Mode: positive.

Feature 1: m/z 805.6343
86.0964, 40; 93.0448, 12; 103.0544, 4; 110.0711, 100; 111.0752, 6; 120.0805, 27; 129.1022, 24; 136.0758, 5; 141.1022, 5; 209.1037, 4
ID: Small ions: 141.1022 C7H13N2O+, 136.0758 C8H10NO+, 129.1022 C6H13N2O+, 120.0805 C8H10N+, 110.0711 C5H8N3+, 93.0448 C5H5N2+, 86.0964 C5H12N+. The spectrum may be mixed. RT = 1028 s Energy setting: 50.

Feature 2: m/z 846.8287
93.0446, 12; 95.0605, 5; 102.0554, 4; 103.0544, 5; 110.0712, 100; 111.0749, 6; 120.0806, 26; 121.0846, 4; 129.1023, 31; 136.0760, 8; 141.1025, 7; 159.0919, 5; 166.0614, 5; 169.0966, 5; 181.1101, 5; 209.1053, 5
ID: Small ions: 141.1025 C7H13N2O+, 136.0760 C8H10NO+, 129.1023 C6H13N2O+, 120.0806 C8H10N+, 110.0712 C5H8N3+, 93.0446 C5H5N2+. The spectrum may be mixed. RT = 1031 s Energy setting: 50.

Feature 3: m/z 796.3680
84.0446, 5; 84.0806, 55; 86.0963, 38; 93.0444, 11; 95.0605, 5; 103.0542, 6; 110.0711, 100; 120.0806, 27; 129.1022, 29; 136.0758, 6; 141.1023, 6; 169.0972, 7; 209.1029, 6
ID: Small ions: 169.0972 C8H13N2O2+, 141.1023 C7H13N2O+, 136.0758 C8H10NO+, 129.1022 C6H13N2O+, 120.0806 C8H10N+, 110.0711 C5H8N3+, 103.0542 C8H7+, 93.0444 C5H5N2+, 86.0963 C5H12N+, 84.0806 C5H10N+. The spectrum may be mixed. RT = 1028 s Energy setting: 50.

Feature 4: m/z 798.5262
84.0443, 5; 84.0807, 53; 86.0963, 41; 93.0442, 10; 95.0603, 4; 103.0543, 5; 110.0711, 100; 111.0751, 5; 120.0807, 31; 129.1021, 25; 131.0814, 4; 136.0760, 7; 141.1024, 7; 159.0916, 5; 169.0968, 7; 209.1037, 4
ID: Small ions: 169.0968 C8H13N2O2+, 141.1024 C7H13N2O+, 136.0760 C8H10NO+, 129.1021 C6H13N2O+, 120.0807 C8H10N+, 110.0711 C5H8N3+, 93.0442 C5H5N2+, 86.0963 C5H12N+, 84.0807 C5H10N+, 84.0443 C4H6NO+. The spectrum may be mixed. RT = 1028 s Energy setting: 50.

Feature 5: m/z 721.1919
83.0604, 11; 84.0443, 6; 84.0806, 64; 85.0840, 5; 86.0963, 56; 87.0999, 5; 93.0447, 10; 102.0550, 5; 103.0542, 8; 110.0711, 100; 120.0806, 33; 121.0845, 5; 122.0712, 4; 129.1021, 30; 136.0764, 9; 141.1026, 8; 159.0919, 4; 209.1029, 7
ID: Small ions: 141.1026 C7H13N2O+, 129.1021 C6H13N2O+, 120.0806 C8H10N+, 110.0711 C5H8N3+, 103.0542 C8H7+, 93.0447 C5H5N2+, 86.0963 C5H12N+, 84.0806 C5H10N+, 84.0443 C4H6NO+, 83.0604 C4H7N2+. The spectrum may be mixed. RT = 1029 s Energy setting: 50.

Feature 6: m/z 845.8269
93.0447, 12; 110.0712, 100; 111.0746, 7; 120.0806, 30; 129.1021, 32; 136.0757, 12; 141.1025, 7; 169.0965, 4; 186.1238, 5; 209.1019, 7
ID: Small ions: 141.1025 C7H13N2O+, 136.0757 C8H10NO+, 129.1021 C6H13N2O+, 120.0806 C8H10N+, 110.0712 C5H8N3+, 93.0447 C5H5N2+. The spectrum may be mixed. RT = 1031 s Energy setting: 50.

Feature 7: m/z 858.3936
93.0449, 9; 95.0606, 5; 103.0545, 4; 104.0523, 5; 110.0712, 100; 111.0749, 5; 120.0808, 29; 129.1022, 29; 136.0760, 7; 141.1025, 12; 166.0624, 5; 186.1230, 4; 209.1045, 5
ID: Small ions: 141.1025 C7H13N2O+, 136.0760 C8H10NO+, 129.1022 C6H13N2O+, 120.0808 C8H10N+, 110.0712 C5H8N3+, 95.0606 C5H7N2+, 93.0449 C5H5N2+. The spectrum may be mixed. RT = 1030 s Energy setting: 50.

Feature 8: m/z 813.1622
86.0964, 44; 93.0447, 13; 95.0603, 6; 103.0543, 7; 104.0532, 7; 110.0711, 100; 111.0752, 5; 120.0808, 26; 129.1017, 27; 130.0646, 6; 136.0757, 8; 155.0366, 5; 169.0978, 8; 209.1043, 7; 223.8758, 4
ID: Small ions: 136.0757 C8H10NO+, 130.0646 C9H8N+, 129.1017 C6H13N2O+, 120.0808 C8H10N+, 110.0711 C5H8N3+, 103.0543 C8H7+, 95.0603 C5H7N2+, 93.0447 C5H5N2+, 86.0964 C5H12N+. The spectrum may be mixed. RT = 1028 s Energy setting: 50.

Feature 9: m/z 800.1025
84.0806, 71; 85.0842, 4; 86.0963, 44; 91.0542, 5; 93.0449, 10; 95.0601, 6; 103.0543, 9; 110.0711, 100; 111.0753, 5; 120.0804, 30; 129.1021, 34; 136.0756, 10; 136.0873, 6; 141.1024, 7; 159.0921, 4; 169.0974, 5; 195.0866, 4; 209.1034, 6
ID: Small ions: 141.1024 C7H13N2O+, 136.0873 C7H10N3+, 136.0756 C8H10NO+, 129.1021 C6H13N2O+, 120.0804 C8H10N+, 110.0711 C5H8N3+, 103.0543 C8H7+, 95.0601 C5H7N2+, 93.0449 C5H5N2+, 86.0963 C5H12N+, 84.0806 C5H10N+. The spectrum may be mixed. RT = 1029 s Energy setting: 50.

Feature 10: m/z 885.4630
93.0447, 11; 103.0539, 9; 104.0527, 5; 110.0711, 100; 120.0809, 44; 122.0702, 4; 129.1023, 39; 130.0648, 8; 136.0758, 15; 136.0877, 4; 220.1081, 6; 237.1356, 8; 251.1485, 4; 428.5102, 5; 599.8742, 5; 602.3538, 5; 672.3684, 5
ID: Small ions: 136.0758 C8H10NO+, 130.0648 C9H8N+, 129.1023 C6H13N2O+, 120.0809 C8H10N+, 110.0711 C5H8N3+, 103.0539 C8H7+, 93.0447 C5H5N2+. The spectrum may be mixed. RT = 1028 s Energy setting: 50.

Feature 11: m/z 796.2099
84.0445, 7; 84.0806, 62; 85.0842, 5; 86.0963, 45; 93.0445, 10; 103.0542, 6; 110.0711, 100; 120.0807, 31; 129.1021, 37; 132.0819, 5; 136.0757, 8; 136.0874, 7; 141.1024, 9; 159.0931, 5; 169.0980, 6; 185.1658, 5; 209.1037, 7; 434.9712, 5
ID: Small ions: 141.1024 C7H13N2O+, 136.0757 C8H10NO+, 129.1021 C6H13N2O+, 120.0807 C8H10N+, 110.0711 C5H8N3+, 103.0542 C8H7+, 93.0445 C5H5N2+, 86.0963 C5H12N+, 84.0806 C5H10N+, 84.0445 C4H6NO+. The spectrum may be mixed. RT = 1031 s Energy setting: 50.

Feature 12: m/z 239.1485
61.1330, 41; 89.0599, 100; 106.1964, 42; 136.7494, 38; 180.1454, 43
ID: The ion is C10H23O6+. This scan alone may not settle the call. Much of the strong signal is not assigned to this ion. RT = 1031 s Energy setting: 50.

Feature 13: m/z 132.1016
44.0493, 10 [C2H6N+ loss of C4H8O2]; 69.0699, 13 [C5H9+ loss of CH5NO2]; 86.0601, 4 [C4H8NO+ loss of C2H6O]; 86.0964, 100 [C5H12N+ loss of CH2O2]; 132.1020, 5 [C6H14NO2+ precursor]
ID: Likely Leucine, CC(C)CC(N)C(=O)O or a close isomer (C6H13NO2, [M+H]+). Likely class: Carboxylic acids and derivatives. RT = 1028 s Energy setting: 50.
Ranked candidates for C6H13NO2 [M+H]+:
  Leucine, CC(C)CC(N)C(=O)O 0.83
  something else 0.17

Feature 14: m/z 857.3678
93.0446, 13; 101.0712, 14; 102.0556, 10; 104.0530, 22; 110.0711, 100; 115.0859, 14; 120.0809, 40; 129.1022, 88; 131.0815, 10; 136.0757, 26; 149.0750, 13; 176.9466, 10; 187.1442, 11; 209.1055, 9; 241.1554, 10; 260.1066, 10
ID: Small ions: 136.0757 C8H10NO+, 131.0815 C5H11N2O2+, 129.1022 C6H13N2O+, 120.0809 C8H10N+, 110.0711 C5H8N3+, 101.0712 C4H9N2O+, 93.0446 C5H5N2+. The spectrum may be mixed. RT = 1027 s Energy setting: 50.

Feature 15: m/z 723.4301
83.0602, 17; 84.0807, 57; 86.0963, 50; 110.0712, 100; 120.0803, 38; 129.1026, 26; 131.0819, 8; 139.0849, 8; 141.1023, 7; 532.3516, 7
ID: Small ions: 141.1023 C7H13N2O+, 129.1026 C6H13N2O+, 120.0803 C8H10N+, 110.0712 C5H8N3+, 86.0963 C5H12N+, 84.0807 C5H10N+, 83.0602 C4H7N2+. The spectrum may be mixed. RT = 1031 s Energy setting: 50.

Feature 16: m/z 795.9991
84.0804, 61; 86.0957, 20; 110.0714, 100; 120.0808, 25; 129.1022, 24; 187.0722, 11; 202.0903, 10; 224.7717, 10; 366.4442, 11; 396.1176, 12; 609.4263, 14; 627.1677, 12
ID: Small ions: 129.1022 C6H13N2O+, 120.0808 C8H10N+, 110.0714 C5H8N3+, 84.0804 C5H10N+. The spectrum may be mixed. RT = 1030 s Energy setting: 50.

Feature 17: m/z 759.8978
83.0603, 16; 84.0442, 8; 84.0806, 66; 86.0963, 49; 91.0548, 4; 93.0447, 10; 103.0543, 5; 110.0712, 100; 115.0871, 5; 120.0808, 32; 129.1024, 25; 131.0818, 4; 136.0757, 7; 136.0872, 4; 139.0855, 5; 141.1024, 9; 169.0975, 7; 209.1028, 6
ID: Small ions: 169.0975 C8H13N2O2+, 141.1024 C7H13N2O+, 136.0757 C8H10NO+, 129.1024 C6H13N2O+, 120.0808 C8H10N+, 110.0712 C5H8N3+, 103.0543 C8H7+, 93.0447 C5H5N2+, 86.0963 C5H12N+, 84.0806 C5H10N+, 84.0442 C4H6NO+, 83.0603 C4H7N2+. RT = 1031 s Energy setting: 50.

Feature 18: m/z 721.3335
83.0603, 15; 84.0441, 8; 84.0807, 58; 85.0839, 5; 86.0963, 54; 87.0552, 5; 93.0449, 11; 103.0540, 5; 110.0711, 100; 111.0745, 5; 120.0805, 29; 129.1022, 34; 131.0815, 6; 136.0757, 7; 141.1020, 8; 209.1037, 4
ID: Tentative formulas, best first: C40H45N6O7+, score 0.14. Small ions: 141.1020 C7H13N2O+, 136.0757 C8H10NO+, 131.0815 C5H11N2O2+, 129.1022 C6H13N2O+, 120.0805 C8H10N+, 110.0711 C5H8N3+, 103.0540 C8H7+, 93.0449 C5H5N2+, 86.0963 C5H12N+, 84.0807 C5H10N+, 84.0441 C4H6NO+, 83.0603 C4H7N2+. The spectrum may be mixed. RT = 1029 s Energy setting: 50.

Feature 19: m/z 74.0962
46.0651, 10 [C2H8N+ loss of C2H4]; 56.0494, 1; 74.0964, 100 [C4H12N+ precursor]
ID: The ion is C4H12N+. Likely class: Organonitrogen compounds. RT = 1028 s Energy setting: 50.

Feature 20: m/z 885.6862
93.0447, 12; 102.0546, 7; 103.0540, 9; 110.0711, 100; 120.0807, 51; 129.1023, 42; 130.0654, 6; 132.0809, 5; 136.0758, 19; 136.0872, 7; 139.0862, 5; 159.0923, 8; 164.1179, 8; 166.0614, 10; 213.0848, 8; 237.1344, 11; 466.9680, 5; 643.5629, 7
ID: Small ions: 164.1179 C9H14N3+, 139.0862 C7H11N2O+, 136.0872 C7H10N3+, 136.0758 C8H10NO+, 132.0809 C9H10N+, 130.0654 C9H8N+, 129.1023 C6H13N2O+, 120.0807 C8H10N+, 110.0711 C5H8N3+, 103.0540 C8H7+, 102.0546 C4H8NO2+, 93.0447 C5H5N2+. RT = 1029 s Energy setting: 50.

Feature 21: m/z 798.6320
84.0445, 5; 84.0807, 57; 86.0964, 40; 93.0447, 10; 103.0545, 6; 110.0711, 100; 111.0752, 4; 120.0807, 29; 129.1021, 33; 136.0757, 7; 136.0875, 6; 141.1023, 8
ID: Small ions: 141.1023 C7H13N2O+, 136.0757 C8H10NO+, 129.1021 C6H13N2O+, 120.0807 C8H10N+, 110.0711 C5H8N3+, 103.0545 C8H7+, 93.0447 C5H5N2+, 86.0964 C5H12N+, 84.0807 C5H10N+, 84.0445 C4H6NO+. The spectrum may be mixed. RT = 1027 s Energy setting: 50.

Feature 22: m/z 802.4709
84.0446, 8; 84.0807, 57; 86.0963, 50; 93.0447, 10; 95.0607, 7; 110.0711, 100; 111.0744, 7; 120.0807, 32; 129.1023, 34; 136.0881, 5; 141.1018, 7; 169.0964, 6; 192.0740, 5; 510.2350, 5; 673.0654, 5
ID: Small ions: 141.1018 C7H13N2O+, 129.1023 C6H13N2O+, 120.0807 C8H10N+, 110.0711 C5H8N3+, 95.0607 C5H7N2+, 93.0447 C5H5N2+, 86.0963 C5H12N+, 84.0807 C5H10N+, 84.0446 C4H6NO+. The spectrum may be mixed. RT = 1030 s Energy setting: 50.

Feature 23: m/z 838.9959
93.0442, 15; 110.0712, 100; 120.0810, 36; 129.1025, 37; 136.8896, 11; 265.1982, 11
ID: Small ions: 129.1025 C6H13N2O+, 120.0810 C8H10N+, 110.0712 C5H8N3+, 93.0442 C5H5N2+. The spectrum may be mixed. RT = 1031 s Energy setting: 50.

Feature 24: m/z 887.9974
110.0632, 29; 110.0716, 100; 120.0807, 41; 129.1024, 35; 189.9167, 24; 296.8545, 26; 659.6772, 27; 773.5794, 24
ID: Small ions: 129.1024 C6H13N2O+, 120.0807 C8H10N+. The spectrum may be mixed. RT = 1028 s Energy setting: 50.

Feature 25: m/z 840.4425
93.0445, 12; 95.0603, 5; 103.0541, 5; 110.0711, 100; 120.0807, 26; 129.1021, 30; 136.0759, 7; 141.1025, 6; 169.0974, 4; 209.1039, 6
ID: Small ions: 141.1025 C7H13N2O+, 136.0759 C8H10NO+, 129.1021 C6H13N2O+, 120.0807 C8H10N+, 110.0711 C5H8N3+, 93.0445 C5H5N2+. The spectrum may be mixed. RT = 1028 s Energy setting: 50.

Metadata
MS platform: Thermo Orbitrap Exploris 240
Sample: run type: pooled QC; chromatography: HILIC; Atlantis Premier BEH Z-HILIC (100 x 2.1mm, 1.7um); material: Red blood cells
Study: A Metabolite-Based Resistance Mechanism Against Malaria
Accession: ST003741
